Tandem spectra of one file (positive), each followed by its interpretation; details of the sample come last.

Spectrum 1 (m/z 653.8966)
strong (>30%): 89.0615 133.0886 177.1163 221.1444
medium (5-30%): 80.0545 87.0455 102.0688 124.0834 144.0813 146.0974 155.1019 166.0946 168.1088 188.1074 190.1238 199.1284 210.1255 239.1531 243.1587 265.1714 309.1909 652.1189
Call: Small ions: 146.0974 C10H12N+, 144.0813 C10H10N+. RT = 4.1 min

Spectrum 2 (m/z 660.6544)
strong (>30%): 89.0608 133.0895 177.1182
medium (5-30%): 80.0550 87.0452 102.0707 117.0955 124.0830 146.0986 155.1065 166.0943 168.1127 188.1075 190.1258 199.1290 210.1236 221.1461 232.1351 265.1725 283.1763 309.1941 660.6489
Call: Small ions: 89.0608 C4H9O2+, 87.0452 C4H7O2+. Commonly read as 89.0608 (polyethylene glycol unit), though other structures fit. RT = 4.1 min

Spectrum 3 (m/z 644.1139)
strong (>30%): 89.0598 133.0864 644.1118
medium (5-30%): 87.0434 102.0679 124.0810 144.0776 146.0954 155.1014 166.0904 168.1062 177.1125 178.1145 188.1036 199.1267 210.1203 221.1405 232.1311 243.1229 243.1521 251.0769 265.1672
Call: Small ions: 89.0598 C4H9O2+, 87.0434 C4H7O2+. Commonly read as 89.0598 (polyethylene glycol unit), though other structures fit. RT = 4.1 min

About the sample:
Organism: Homo sapiens
MS platform: impact
This injection: material: feces; time: day 2; method: C18 reverse phase, ESI positive, Maxis Impact HD; extract: ethanol-water (9:1); clinical group: healthy
Project: Malawi Legume Study
Repository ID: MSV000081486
